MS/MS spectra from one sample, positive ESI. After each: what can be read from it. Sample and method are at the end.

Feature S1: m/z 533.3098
119.086 5
133.086 10
159.115 8
161.097 5
171.116 10 C13H15+
173.133 8 C13H17+
185.094 8 C13H13O+
187.109 6
189.093 8
197.126 5
209.128 6
211.110 5 C15H15O+
211.145 7
213.124 8
217.123 5
221.129 5
223.108 5
223.145 9
227.145 8
229.122 5 C15H17O2+
239.143 26 C17H19O+
241.126 12 C9H21O7+
251.178 23 C19H23+
269.187 42 C19H25O+
279.171 41
280.181 5
297.184 100 C20H25O2+
298.187 7
299.160 14 C19H23O3+
315.189 10
329.210 6 C21H29O3+
339.195 7 C22H27O3+
357.202 28 C22H29O4+
435.368 13
436.368 7
452.393 8
Assignment: Tentative composition C30H45O8+. Class: Prenol lipids. It comes off at 7.5 min.

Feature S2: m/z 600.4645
71.087 3
85.098 3
89.059 40 C4H9O2+
109.102 2
119.085 5 C9H11+
121.100 2
131.070 3
131.086 2
133.085 76
134.089 2
135.112 2
151.080 2
157.100 2
175.097 4
177.112 37 C8H17O4+
184.122 2
187.109 2
187.148 3
195.124 5
203.112 2
215.105 2
221.139 18 C13H19NO2+•
223.149 2
239.146 3
251.149 2
265.163 9 C12H25O6+
265.198 2
283.182 3
295.172 4
309.191 2
313.179 5
327.193 9
371.224 5 C16H35O9+
415.255 100
416.258 10
600.465 64 C30H66NO10+ (precursor)
Assignment: Likely Polidocanol, CCCCCCCCCCCCOCCOCCOCCOCCOCCOCCOCCOCCOCCO or a close isomer (C30H62O10, [M+NH4]+). Class: Organooxygen compounds. It comes off at 7.4 min.
Possible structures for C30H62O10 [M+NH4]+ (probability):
  Polidocanol, CCCCCCCCCCCCOCCOCCOCCOCCOCCOCCOCCOCCOCCO: 71%
  none of these: 29%

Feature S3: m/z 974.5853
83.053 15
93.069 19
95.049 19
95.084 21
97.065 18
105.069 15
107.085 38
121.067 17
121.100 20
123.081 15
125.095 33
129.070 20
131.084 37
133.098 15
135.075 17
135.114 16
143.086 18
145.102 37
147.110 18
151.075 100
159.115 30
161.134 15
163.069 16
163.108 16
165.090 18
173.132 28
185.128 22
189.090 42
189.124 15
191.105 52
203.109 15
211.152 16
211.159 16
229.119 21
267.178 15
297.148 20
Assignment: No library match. Formula: undetermined. Fragments with one fitting formula: 173.132 C13H17+, 131.084 C10H11+, 129.070 C10H9+, 107.085 C8H11+, 105.069 C8H9+, 97.065 C6H9O+, 95.084 C7H11+, 95.049 C6H7O+, 93.069 C7H9+. It comes off at 7.6 min.

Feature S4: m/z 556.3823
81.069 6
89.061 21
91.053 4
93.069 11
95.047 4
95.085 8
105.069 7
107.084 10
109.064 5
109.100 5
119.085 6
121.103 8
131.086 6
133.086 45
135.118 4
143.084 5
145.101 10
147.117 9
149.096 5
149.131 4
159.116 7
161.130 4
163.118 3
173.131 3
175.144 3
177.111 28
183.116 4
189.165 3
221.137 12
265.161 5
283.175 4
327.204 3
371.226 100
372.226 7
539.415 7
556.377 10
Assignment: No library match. Ranked ion formulas (unconfirmed): C30H54NO8+ (82% of fragment height). Fragments with one fitting formula: 159.116 C12H15+, 149.096 C10H13O+, 147.117 C11H15+, 145.101 C11H13+, 131.086 C10H11+, 119.085 C9H11+, 105.069 C8H9+, 95.085 C7H11+, 93.069 C7H9+, 81.069 C6H9+. It comes off at 7.5 min.

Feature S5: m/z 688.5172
89.060 46 C4H9O2+
90.067 4
91.073 3
107.086 3
125.094 5
131.071 4
133.084 75 C6H13O3+
134.089 3
135.108 5
145.098 3
175.094 4
176.092 3
177.111 52 C8H17O4+
178.115 3
209.131 4 C16H17+
221.136 17 C10H21O5+
247.136 2
265.163 7 C12H25O6+
271.240 6 C20H31+
283.182 3
293.144 3
295.157 3
297.139 3
309.187 8 C14H29O7+
311.164 3
313.175 4
353.215 5 C16H33O8+
415.249 5 C18H39O10+
439.347 3
459.276 3
485.290 5
503.304 83 C22H47O12+
503.390 3
504.313 10
672.492 2
688.516 100 C34H74NO12+ (precursor)
Assignment: Likely formula C34H70O12 ([M+NH4]+, ion C34H74NO12+). Class: Organooxygen compounds. It comes off at 7.5 min.
Possible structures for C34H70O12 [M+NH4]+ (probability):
  CCCCCCCCCCCCOCCOCCOCCOCCOCCOCCOCCOCCOCCOCCOCCO: 36%
  CCCCCCCCCCC(C)OCCOCCOCCOCCOCCOCCOCCOCCOCCOCCOCCO (in silico): 4%
  none of these: 60%

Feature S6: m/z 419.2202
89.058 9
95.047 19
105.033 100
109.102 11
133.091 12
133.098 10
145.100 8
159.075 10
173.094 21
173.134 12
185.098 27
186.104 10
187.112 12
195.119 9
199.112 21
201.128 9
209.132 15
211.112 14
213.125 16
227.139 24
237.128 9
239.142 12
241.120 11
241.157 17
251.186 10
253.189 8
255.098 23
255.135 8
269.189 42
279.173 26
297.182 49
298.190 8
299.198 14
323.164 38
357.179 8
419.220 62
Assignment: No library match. Formula: undetermined. Fragments with one fitting formula: 159.075 C6H11N2O3+, 145.100 C11H13+, 89.058 C4H9O2+. It comes off at 7.6 min.

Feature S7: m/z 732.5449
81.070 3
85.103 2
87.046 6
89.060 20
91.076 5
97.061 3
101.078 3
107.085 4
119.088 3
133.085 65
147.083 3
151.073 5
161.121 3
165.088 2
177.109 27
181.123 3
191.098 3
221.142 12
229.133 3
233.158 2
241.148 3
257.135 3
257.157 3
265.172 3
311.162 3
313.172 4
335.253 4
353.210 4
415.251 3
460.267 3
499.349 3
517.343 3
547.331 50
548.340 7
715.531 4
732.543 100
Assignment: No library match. Formula: undetermined. Fragments with one fitting formula: 107.085 C8H11+, 89.060 C4H9O2+, 81.070 C6H9+. It comes off at 7.6 min.

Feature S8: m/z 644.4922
89.059 48 C4H9O2+
90.064 3
125.096 2
131.065 3
133.085 68
134.084 2
149.093 2
159.088 3
159.113 4
163.109 2
173.095 2
175.095 2
177.110 41 C8H17O4+
191.110 4
211.146 4
221.139 11 C10H21O5+
223.112 2
237.155 2
239.172 4
248.142 2
265.163 7 C12H25O6+
265.196 2
283.163 2
294.158 2
309.188 5 C14H29O7+
311.161 4
313.188 2
327.201 3
353.218 2
371.225 8 C16H35O9+
441.268 2
459.280 100 C20H43O11+
460.275 11 C19H42NO11+
460.320 3
627.461 7 C32H67O11+ (NH3 lost)
644.489 74 C32H70NO11+ (precursor)
Assignment: Likely formula C32H66O11 ([M+NH4]+, ion C32H70NO11+). Class: Organooxygen compounds. It comes off at 7.5 min.
Possible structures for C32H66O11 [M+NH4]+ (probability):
  CCCCCCCCCCCCOCCOCCOCCOCCOCCOCCOCCOCCOCCOCCO: 37%
  CC(C)CC(C)CC(CC(C)C)OCCOCCOCCOCCOCCOCCOCCOCCOCCOCCO: 6%
  CCCCCCCCCCC(C)OCCOCCOCCOCCOCCOCCOCCOCCOCCOCCO (in silico): 4%
  none of these: 53%

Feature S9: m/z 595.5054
81.067 2
93.068 2
95.084 6 C7H11+
107.083 3
109.100 4 C8H13+
113.095 9 C7H13O+
119.087 6
121.101 7
123.116 4 C9H15+
129.090 2
133.100 3
135.115 2
147.114 7
149.131 6
151.111 2
159.116 3
161.131 4
163.147 9 C12H19+
165.126 2
165.158 2
173.129 5
175.148 3
177.162 5 C13H21+
187.148 6 C14H19+
189.162 3
201.163 5 C15H21+
205.195 2
215.176 3
217.193 6 C16H25+
229.194 3
245.227 4
271.240 87 C20H31+
272.244 10
289.251 100 C20H33O+
290.254 11
307.259 7 C20H35O2+
Assignment: Tentative composition C40H67O3+. Another ion of the same compound would help confirm this. It comes off at 7.8 min.

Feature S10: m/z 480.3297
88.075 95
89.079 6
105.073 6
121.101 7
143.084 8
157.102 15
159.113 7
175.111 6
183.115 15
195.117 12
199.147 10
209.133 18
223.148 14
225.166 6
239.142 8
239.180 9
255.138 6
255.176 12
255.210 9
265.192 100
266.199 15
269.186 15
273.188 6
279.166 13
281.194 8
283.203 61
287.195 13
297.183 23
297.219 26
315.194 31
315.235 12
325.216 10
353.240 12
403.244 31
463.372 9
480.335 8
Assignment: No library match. Formula: undetermined. Fragments with one fitting formula: 143.084 C11H11+, 88.075 C4H10NO+. It comes off at 7.6 min.

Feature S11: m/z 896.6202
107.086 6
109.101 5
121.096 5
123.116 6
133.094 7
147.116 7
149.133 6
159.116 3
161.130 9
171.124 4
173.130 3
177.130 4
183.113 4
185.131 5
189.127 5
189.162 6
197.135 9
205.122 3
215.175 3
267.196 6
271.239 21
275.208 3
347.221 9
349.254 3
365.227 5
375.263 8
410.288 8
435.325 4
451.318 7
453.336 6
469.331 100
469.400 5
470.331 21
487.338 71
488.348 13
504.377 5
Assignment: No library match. Formula: undetermined. Fragments with one fitting formula: 147.116 C11H15+, 123.116 C9H15+, 109.101 C8H13+, 107.086 C8H11+. It comes off at 7.5 min.

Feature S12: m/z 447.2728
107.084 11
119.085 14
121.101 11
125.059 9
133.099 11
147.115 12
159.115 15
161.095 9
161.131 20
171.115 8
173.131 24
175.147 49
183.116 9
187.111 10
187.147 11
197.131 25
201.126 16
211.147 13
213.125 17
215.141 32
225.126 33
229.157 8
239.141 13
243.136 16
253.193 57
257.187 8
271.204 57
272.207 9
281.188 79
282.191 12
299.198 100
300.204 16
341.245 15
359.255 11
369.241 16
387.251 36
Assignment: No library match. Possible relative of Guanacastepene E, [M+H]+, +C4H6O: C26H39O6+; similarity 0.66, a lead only. Ranked ion formulas (unconfirmed): C26H39O6+ (96% of fragment height); C27H35N4O2+ (100% of fragment height). The first would be C26H38O6 as [M+H]+. Under C26H39O6+: assigned ions: 387.251 C24H35O4+, 369.241 C24H33O3+, 359.255 C23H35O3+, 341.245 C23H33O2+, 299.198 C20H27O2+, 281.188 C20H25O+, 271.204 C19H27O+, 257.187 C18H25O+, 253.193 C19H25+, 243.136 C16H19O2+, 239.141 C17H19O+, 229.157 C16H21O+, 225.126 C16H17O+, 215.141 C15H19O+, 213.125 C15H17O+, 211.147 C16H19+, 201.126 C14H17O+, 197.131 C15H17+, 187.147 C14H19+, 187.111 C13H15O+, 183.116 C14H15+, 175.147 C13H19+, 173.131 C13H17+, 171.115 C13H15+, 161.095 C11H13O+, 159.115 C12H15+, 125.059 C7H9O2+, 119.085 C9H11+, 107.084 C8H11+. Neutral losses: C2H4O2 to 387.251. It comes off at 7.7 min.

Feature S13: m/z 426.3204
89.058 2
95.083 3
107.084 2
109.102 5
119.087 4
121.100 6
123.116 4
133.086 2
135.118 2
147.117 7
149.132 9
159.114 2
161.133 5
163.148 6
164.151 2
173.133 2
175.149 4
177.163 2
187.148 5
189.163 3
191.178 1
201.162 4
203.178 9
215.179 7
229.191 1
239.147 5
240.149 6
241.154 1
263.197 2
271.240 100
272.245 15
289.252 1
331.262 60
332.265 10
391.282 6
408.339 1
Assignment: Likely formula C24H40O5 ([M+NH4]+, ion C24H44NO5+). Much of the strong signal is not assigned to this ion. It comes off at 7.5 min.

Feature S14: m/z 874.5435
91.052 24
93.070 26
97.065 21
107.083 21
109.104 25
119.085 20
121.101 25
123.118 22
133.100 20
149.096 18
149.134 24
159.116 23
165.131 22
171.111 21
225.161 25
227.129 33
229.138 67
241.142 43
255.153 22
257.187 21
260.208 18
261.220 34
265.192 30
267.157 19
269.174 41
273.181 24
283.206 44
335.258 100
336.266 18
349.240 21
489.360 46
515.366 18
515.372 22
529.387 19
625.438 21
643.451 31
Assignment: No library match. Formula: undetermined. Fragments with one fitting formula: 159.116 C12H15+, 149.096 C10H13O+, 119.085 C9H11+, 97.065 C6H9O+, 93.070 C7H9+. It comes off at 7.6 min.

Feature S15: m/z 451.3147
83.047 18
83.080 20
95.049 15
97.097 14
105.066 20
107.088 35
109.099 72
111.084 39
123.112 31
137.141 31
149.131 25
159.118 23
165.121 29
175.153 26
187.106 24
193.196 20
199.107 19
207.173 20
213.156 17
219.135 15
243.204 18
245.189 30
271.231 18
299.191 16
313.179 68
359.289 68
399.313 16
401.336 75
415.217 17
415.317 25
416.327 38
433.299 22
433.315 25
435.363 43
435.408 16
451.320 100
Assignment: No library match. Formula: undetermined. Fragments with one fitting formula: 95.049 C6H7O+. It comes off at 7.6 min.

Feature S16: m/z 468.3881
89.059 12
133.085 18
177.111 12
195.122 3
221.135 2
239.149 3
283.174 100 C12H27O7+
284.178 9
451.364 8
452.362 1
468.388 25 C24H54NO7+ (precursor)
Assignment: Tentatively Hexaethylene glycol monododecyl ether, CCCCCCCCCCCCOCCOCCOCCOCCOCCOCCO or a related isomer (C24H50O7, [M+NH4]+). Class: Organooxygen compounds. It comes off at 7.4 min.
Possible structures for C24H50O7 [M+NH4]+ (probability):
  Hexaethylene glycol monododecyl ether, CCCCCCCCCCCCOCCOCCOCCOCCOCCOCCO: 27%
  CCCCCCCCCCC(C)OCCOCCOCCOCCOCCOCCO (in silico): 4%
  CCCCCCCC(CCCC)OCCOCCOCCOCCOCCOCCO: 3%
  none of these: 66%

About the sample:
Organism or sample type: Euphorbia lathyris
Acquired on: Maxis II q-TOF
Preparation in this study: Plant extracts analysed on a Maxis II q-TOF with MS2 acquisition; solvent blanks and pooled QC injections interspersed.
Data set: Various plant parts
